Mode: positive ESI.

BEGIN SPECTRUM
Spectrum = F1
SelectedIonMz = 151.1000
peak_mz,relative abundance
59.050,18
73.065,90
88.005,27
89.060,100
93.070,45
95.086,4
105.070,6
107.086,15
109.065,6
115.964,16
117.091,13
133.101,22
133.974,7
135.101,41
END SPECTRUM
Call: Fragments with one fitting formula: 109.065 C7H9O+, 107.086 C8H11+, 105.070 C8H9+, 93.070 C7H9+. No formula scored well. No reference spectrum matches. It comes off at 614 s.

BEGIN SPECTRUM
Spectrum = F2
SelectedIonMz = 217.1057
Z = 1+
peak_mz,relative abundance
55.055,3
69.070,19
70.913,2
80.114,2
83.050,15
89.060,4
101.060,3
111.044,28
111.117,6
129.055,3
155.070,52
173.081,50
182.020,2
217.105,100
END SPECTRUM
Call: Candidate ion formulas, none certain: C10H17O5+ (score 0.67, explains 86%). If right, neutral C10H16O5, [M+H]+. If C10H17O5+: assigned ions: 173.081 C8H13O4+, 155.070 C8H11O3+, 129.055 C6H9O3+, 111.117 C8H15+, 111.044 C6H7O2+, 101.060 C5H9O2+, 89.060 C4H9O2+, 83.050 C5H7O+, 69.070 C5H9+, 55.055 C4H7+. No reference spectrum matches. It comes off at 615 s.

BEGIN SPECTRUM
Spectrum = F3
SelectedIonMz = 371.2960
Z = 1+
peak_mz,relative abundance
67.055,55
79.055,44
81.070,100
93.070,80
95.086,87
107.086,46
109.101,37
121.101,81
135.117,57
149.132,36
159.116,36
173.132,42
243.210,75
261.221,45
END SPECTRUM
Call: Fragments with one fitting formula: 173.132 C13H17+, 159.116 C12H15+, 149.132 C11H17+, 135.117 C10H15+, 121.101 C9H13+, 109.101 C8H13+, 107.086 C8H11+, 95.086 C7H11+, 93.070 C7H9+, 81.070 C6H9+, 79.055 C6H7+, 67.055 C5H7+. No formula scored well. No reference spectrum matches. It comes off at 616 s.

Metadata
Listed for the study as a whole: Bacteria, Fungi
Acquired on: Q Exactive Plus
Study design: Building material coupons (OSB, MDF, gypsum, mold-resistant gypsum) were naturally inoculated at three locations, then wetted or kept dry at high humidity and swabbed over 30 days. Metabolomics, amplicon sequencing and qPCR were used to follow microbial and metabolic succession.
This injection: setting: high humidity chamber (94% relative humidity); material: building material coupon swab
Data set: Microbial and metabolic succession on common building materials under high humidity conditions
Tags: metabolomics, built environment
Repository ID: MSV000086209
